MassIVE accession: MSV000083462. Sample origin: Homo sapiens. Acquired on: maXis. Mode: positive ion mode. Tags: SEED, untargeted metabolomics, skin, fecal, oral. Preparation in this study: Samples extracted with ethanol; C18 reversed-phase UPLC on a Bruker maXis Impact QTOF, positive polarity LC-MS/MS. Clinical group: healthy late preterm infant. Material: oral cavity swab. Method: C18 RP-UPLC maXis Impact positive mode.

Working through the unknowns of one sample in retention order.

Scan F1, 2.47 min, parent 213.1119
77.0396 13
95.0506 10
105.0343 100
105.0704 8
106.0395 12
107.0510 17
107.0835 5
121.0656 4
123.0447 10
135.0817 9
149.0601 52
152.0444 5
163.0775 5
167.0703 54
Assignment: Ion C11H17O4+, likely [M+H]+ of C11H16O4; structure open. Estimated probability 0.86.
Candidates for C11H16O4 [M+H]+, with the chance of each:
- 0.11 4-(3-hydroxypropyl)-2,6-dimethoxyphenol, COc1cc(CCCO)cc(OC)c1O
- 0.04 2-[2-hydroxyethoxy(phenyl)methoxy]ethanol, OCCOC(OCCO)c1ccccc1
- 0.85 something else
Peak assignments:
- 77.0396 = C6H5+
- 95.0506 = C6H7O+
- 105.0343 = C7H5O+
- 105.0704 = C8H9+
- 107.0510 = C7H7O+
- 121.0656 = C8H9O+ loss of C3H8O3
- 123.0447 = C7H7O2+ loss of C4H10O2
- 135.0817 = C9H11O+ loss of C2H6O3
- 149.0601 = C9H9O2+ loss of C2H8O2
- 163.0775 = C10H11O2+ loss of CH6O2
- 167.0703 = C9H11O3+ loss of C2H6O

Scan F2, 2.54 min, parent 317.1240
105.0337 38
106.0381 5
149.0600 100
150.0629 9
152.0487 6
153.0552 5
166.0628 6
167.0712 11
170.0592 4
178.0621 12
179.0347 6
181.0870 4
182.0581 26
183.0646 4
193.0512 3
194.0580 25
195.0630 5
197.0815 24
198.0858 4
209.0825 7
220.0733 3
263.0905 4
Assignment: Best ion formula, uncertain: C14H21O8+. The call may need more than this one scan. Estimated probability 0.66.
Peak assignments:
- 105.0337 = C7H5O+
- 149.0600 = C9H9O2+
- 153.0552 = C8H9O3+
- 167.0712 = C9H11O3+
- 181.0870 = C10H13O3+
- 197.0815 = C10H13O4+
- 209.0825 = C11H13O4+
- 263.0905 = C14H15O5+ loss of 3 H2O

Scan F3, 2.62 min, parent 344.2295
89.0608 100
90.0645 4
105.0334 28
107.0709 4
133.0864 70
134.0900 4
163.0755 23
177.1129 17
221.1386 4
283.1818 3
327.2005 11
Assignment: [M+NH4]+ of C14H30O8, probably heptaethylene glycol, OCCOCCOCCOCCOCCOCCOCCO. Class: Organooxygen compounds. Estimated probability 0.87.
Candidates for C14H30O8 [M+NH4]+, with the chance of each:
- 0.87 heptaethylene glycol, OCCOCCOCCOCCOCCOCCOCCO
- 0.13 something else
Peak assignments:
- 89.0608 = C4H9O2+
- 105.0334 = C7H5O+
- 107.0709 = C4H11O3+
- 133.0864 = C6H13O3+
- 163.0755 = C10H11O2+
- 177.1129 = C8H17O4+
- 327.2005 = C14H31O8+ loss of NH3

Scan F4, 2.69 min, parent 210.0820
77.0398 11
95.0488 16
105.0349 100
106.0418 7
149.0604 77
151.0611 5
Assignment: Best ion formula, uncertain: C11H13O4+. What was isolated is the M+1 isotope of that ion. Estimated probability 0.78.

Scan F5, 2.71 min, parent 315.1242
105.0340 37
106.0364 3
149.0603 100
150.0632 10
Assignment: [M+H]+ of C18H18O5; probably Diethylene glycol dibenzoate, O=C(OCCOCCOC(=O)c1ccccc1)c1ccccc1 or a near isomer. Estimated probability 0.89.
Candidates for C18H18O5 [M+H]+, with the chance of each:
- 0.48 Diethylene glycol dibenzoate, O=C(OCCOCCOC(=O)c1ccccc1)c1ccccc1
- 0.52 something else
Peak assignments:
- 105.0340 = C7H5O+
- 149.0603 = C9H9O2+

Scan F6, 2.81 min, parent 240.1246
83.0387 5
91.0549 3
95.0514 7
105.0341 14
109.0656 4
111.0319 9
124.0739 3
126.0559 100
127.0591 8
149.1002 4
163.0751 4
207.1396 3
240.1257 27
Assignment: Ion C12H18NO4+, likely [M+H]+ of C12H17NO4; structure open. Estimated probability 0.73.
Peak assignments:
- 105.0341 = C7H5O+
- 109.0656 = C7H9O+
- 126.0559 = C6H8NO2+
- 163.0751 = C10H11O2+ loss of C2H7NO2
- 240.1257 = C12H18NO4+ precursor

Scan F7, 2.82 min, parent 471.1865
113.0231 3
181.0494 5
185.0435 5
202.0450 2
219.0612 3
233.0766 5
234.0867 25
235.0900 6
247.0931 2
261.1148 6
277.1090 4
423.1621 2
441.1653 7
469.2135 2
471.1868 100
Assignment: Ion C20H32NaO11+, likely [M+Na]+ of C20H32O11; structure open. This scan alone may not settle the call. Estimated probability 0.87.
Candidates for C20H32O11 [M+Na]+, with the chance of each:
- 0.25 COc1cc(OC(CO)COC2OC(CO)C(O)C(O)C2O)c(OC)cc1CCCO
- 0.11 COc1cc(CCCO)cc(OC)c1OC(CO)COC1OC(CO)C(O)C(O)C1O (in silico)
- 0.64 something else
Peak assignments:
- 113.0231 = C5H5O3+
- 219.0612 = C10H12NaO4+
- 233.0766 = C11H14NaO4+
- 247.0931 = C12H16NaO4+
- 423.1621 = C19H28NaO9+ loss of CH4O2
- 471.1868 = C20H32NaO11+ precursor

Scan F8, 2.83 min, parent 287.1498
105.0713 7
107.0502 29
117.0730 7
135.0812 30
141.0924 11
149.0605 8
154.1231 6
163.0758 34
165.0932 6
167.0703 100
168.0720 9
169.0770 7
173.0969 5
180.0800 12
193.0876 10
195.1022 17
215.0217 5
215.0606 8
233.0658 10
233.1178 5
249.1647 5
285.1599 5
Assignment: Tentatively COc1cc(CCCO)cc(OC)c1OC(CO)CO (C14H22O6, [M+H]+). Estimated probability 0.63.
Candidates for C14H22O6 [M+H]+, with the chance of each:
- 0.63 COc1cc(CCCO)cc(OC)c1OC(CO)CO
- 0.37 something else
Peak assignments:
- 105.0713 = C8H9+
- 107.0502 = C7H7O+
- 135.0812 = C9H11O+
- 141.0924 = C8H13O2+
- 149.0605 = C9H9O2+
- 165.0932 = C10H13O2+
- 167.0703 = C9H11O3+
- 173.0969 = C12H13O+
- 193.0876 = C11H13O3+ loss of C3H10O3
- 195.1022 = C11H15O3+ loss of C3H8O3
- 233.1178 = C14H17O3+ loss of 3 H2O

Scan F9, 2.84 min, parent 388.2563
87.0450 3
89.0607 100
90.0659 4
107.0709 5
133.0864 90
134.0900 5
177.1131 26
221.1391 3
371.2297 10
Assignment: [M+NH4]+ of C16H34O9, probably Octaethylene glycol, OCCOCCOCCOCCOCCOCCOCCOCCO. Class: Organooxygen compounds. Estimated probability 0.88.
Candidates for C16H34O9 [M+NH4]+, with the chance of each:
- 0.88 Octaethylene glycol, OCCOCCOCCOCCOCCOCCOCCOCCO
- 0.12 something else
Peak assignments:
- 89.0607 = C4H9O2+
- 107.0709 = C4H11O3+
- 133.0864 = C6H13O3+
- 177.1131 = C8H17O4+
- 371.2297 = C16H35O9+ loss of NH3

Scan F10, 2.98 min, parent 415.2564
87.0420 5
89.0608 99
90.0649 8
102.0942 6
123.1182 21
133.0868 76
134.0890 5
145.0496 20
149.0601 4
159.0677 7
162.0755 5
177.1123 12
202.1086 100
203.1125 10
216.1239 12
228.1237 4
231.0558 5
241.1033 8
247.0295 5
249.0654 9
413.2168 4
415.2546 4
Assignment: The ion is C18H39O10+. Class: Organooxygen compounds. Estimated probability 1.00.
Peak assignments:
- 89.0608 = C4H9O2+
- 123.1182 = C9H15+
- 133.0868 = C6H13O3+
- 145.0496 = C6H9O4+
- 149.0601 = C9H9O2+
- 177.1123 = C8H17O4+
- 415.2546 = C18H39O10+ precursor

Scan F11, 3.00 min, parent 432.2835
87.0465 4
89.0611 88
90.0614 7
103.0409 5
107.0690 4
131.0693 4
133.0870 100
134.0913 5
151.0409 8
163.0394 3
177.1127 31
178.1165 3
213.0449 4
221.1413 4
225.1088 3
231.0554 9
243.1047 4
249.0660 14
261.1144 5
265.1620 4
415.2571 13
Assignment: [M+NH4]+ of C18H38O10, probably Nonaethylene glycol, OCCOCCOCCOCCOCCOCCOCCOCCOCCO. Class: Organooxygen compounds. Estimated probability 0.83.
Candidates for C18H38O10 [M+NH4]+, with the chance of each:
- 0.83 Nonaethylene glycol, OCCOCCOCCOCCOCCOCCOCCOCCOCCO
- 0.17 something else
Peak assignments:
- 89.0611 = C4H9O2+
- 103.0409 = C4H7O3+
- 133.0870 = C6H13O3+
- 151.0409 = C8H7O3+
- 177.1127 = C8H17O4+
- 415.2571 = C18H39O10+ loss of NH3

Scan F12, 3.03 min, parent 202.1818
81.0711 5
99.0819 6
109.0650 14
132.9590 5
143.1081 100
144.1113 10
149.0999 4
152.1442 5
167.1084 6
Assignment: Ion C11H24NO2+, likely [M]+ of C11H24NO2; structure open. Class: Organonitrogen compounds. This scan alone may not settle the call. Estimated probability 0.83.
Candidates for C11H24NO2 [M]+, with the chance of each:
- 0.41 Hexanoylcholine, CCCCCC(=O)OCC[N+](C)(C)C
- 0.59 something else
Peak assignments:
- 81.0711 = C6H9+
- 99.0819 = C6H11O+
- 109.0650 = C7H9O+ loss of C4H15NO
- 143.1081 = C8H15O2+ loss of C3H9N
- 152.1442 = C10H18N+ loss of CH6O2

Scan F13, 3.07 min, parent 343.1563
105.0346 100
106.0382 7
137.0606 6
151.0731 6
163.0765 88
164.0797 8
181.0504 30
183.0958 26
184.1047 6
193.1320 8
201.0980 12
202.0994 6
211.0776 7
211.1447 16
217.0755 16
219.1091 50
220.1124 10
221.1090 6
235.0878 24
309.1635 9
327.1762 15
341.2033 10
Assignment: Tentatively Di(propylene glycol) dibenzoate, CC(COCC(C)OC(=O)c1ccccc1)OC(=O)c1ccccc1 or a related isomer (C20H22O5, [M+H]+). Estimated probability 0.59.
Candidates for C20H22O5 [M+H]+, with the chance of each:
- 0.44 Di(propylene glycol) dibenzoate, CC(COCC(C)OC(=O)c1ccccc1)OC(=O)c1ccccc1
- 0.23 2-(2-benzoyloxypropoxy)propyl benzoate, CC(COC(=O)c1ccccc1)OCC(C)OC(=O)c1ccccc1
- 0.10 3-(3-benzoyloxypropoxy)propyl benzoate, O=C(OCCCOCCCOC(=O)c1ccccc1)c1ccccc1
- 0.04 3-(2-benzoyloxypropoxy)propyl benzoate, CC(COCCCOC(=O)c1ccccc1)OC(=O)c1ccccc1
- 0.19 something else
Peak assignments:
- 105.0346 = C7H5O+
- 137.0606 = C8H9O2+
- 163.0765 = C10H11O2+
- 181.0504 = C9H9O4+
- 211.0776 = C14H11O2+

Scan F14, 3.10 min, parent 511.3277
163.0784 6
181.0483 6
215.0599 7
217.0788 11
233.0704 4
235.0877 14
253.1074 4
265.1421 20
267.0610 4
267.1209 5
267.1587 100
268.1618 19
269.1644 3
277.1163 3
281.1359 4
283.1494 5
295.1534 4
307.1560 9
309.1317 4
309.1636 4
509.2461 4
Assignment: The ion is C26H48NaO8+. This scan alone may not settle the call. Estimated probability 0.96.
Peak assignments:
- 283.1494 = C13H24NaO5+
- 309.1317 = C14H22NaO6+

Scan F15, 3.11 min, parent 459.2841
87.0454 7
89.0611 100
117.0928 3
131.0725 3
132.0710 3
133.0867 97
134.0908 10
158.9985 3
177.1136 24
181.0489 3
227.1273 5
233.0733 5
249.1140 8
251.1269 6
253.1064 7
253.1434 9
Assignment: [M+H]+ of C20H42O11, probably decaethylene glycol, OCCOCCOCCOCCOCCOCCOCCOCCOCCOCCO. Class: Organooxygen compounds. Estimated probability 0.88.
Candidates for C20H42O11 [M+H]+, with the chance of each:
- 0.88 decaethylene glycol, OCCOCCOCCOCCOCCOCCOCCOCCOCCOCCO
- 0.12 something else
Peak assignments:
- 87.0454 = C4H7O2+
- 89.0611 = C4H9O2+
- 133.0867 = C6H13O3+
- 177.1136 = C8H17O4+
- 227.1273 = C12H19O4+
- 249.1140 = C14H17O4+
- 251.1269 = C14H19O4+

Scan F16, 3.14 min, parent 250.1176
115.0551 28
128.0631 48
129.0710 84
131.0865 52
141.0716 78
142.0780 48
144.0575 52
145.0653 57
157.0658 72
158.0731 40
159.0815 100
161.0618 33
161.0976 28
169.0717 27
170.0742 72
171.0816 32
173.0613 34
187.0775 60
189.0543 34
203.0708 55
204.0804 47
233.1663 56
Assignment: Best ion formula, uncertain: C14H17O4+. What was isolated is the M+1 isotope of that ion. Estimated probability 0.68.

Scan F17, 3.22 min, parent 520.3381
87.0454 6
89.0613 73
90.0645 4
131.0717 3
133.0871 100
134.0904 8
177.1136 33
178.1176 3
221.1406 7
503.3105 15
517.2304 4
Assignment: [M+NH4]+ of C22H46O12, probably undecaethylene glycol, OCCOCCOCCOCCOCCOCCOCCOCCOCCOCCOCCO. Class: Organooxygen compounds. Estimated probability 0.85.
Candidates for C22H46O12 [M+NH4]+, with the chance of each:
- 0.85 undecaethylene glycol, OCCOCCOCCOCCOCCOCCOCCOCCOCCOCCOCCO
- 0.15 something else
Peak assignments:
- 87.0454 = C4H7O2+
- 89.0613 = C4H9O2+
- 133.0871 = C6H13O3+
- 177.1136 = C8H17O4+
- 221.1406 = C10H21O5+
- 503.3105 = C22H47O12+ loss of NH3

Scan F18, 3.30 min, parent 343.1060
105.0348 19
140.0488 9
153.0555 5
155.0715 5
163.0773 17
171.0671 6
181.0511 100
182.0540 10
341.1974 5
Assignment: Tentatively COc1cc(C(=O)OCC2OC(O)C(O)C(O)C2O)cc(OC)c1O or a related isomer (C15H20O10, [M+H-H2O]+). Estimated probability 0.51.
Candidates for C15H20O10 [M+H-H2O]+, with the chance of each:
- 0.30 COc1cc(C(=O)OCC2OC(O)C(O)C(O)C2O)cc(OC)c1O
- 0.08 Benzoic acid + 1O, 2MeO, O-Hex, COc1cc(C(=O)OC2OC(CO)C(O)C(O)C2O)cc(OC)c1O
- 0.05 COc1cc(C(=O)OC2C(O)OC(CO)C(O)C2O)cc(OC)c1O
- 0.04 COc1cc(C(=O)OC2C(O)C(O)OC(CO)C2O)cc(OC)c1O (in silico)
- 0.53 something else
Peak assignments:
- 105.0348 = C7H5O+
- 153.0555 = C8H9O3+
- 155.0715 = C8H11O3+
- 163.0773 = C10H11O2+
- 171.0671 = C8H11O4+
- 181.0511 = C9H9O4+

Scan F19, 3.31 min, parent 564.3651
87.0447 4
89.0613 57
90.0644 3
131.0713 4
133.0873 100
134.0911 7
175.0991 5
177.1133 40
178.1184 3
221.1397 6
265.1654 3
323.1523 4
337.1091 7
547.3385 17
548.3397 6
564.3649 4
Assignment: Tentatively dodecaethylene glycol, OCCOCCOCCOCCOCCOCCOCCOCCOCCOCCOCCOCCO or a related isomer (C24H50O13, [M+NH4]+). This scan alone may not settle the call. Estimated probability 0.60.
Candidates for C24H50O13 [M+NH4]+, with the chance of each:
- 0.38 dodecaethylene glycol, OCCOCCOCCOCCOCCOCCOCCOCCOCCOCCOCCOCCO
- 0.62 something else
Peak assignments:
- 89.0613 = C4H9O2+
- 133.0873 = C6H13O3+
- 177.1133 = C8H17O4+
- 221.1397 = C10H21O5+
- 547.3385 = C24H51O13+ loss of NH3
- 564.3649 = C24H54NO13+ precursor

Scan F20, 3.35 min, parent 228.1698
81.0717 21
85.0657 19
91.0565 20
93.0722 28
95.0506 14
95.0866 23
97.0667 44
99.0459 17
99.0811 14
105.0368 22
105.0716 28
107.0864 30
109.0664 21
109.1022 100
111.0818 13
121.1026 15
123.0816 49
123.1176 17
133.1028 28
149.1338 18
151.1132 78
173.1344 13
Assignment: Ion C13H23O3+, likely [M+H]+ of C13H22O3; structure open. What was isolated is the M+1 isotope of that ion. Estimated probability 0.74.

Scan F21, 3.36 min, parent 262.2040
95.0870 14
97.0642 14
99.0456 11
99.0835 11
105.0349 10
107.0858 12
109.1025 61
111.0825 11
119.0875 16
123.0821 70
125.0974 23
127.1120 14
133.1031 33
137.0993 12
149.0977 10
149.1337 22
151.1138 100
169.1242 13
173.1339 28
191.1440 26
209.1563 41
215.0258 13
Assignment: Ion C13H28NO4+, likely [M+NH4]+ of C13H24O4; structure open. Estimated probability 0.86.
Peak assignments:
- 95.0870 = C7H11+
- 97.0642 = C6H9O+
- 99.0456 = C5H7O2+
- 105.0349 = C7H5O+
- 107.0858 = C8H11+
- 109.1025 = C8H13+
- 111.0825 = C7H11O+
- 119.0875 = C9H11+
- 123.0821 = C8H11O+
- 125.0974 = C8H13O+
- 127.1120 = C8H15O+
- 133.1031 = C10H13+
- 149.0977 = C10H13O+
- 149.1337 = C11H17+
- 151.1138 = C10H15O+
- 169.1242 = C10H17O2+ loss of C3H11NO2
- 173.1339 = C13H17+ loss of H11NO4
- 191.1440 = C13H19O+ loss of H9NO3
- 209.1563 = C13H21O2+ loss of 2 H2O + NH3

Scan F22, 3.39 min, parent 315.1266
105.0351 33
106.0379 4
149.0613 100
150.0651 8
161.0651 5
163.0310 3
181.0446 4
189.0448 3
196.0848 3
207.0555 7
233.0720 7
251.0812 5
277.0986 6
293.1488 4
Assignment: [M+H]+ of C18H18O5; probably Diethylene glycol dibenzoate, O=C(OCCOCCOC(=O)c1ccccc1)c1ccccc1 or a near isomer. Estimated probability 0.84.
Candidates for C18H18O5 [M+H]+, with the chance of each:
- 0.46 Diethylene glycol dibenzoate, O=C(OCCOCCOC(=O)c1ccccc1)c1ccccc1
- 0.54 something else
Peak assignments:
- 105.0351 = C7H5O+
- 149.0613 = C9H9O2+
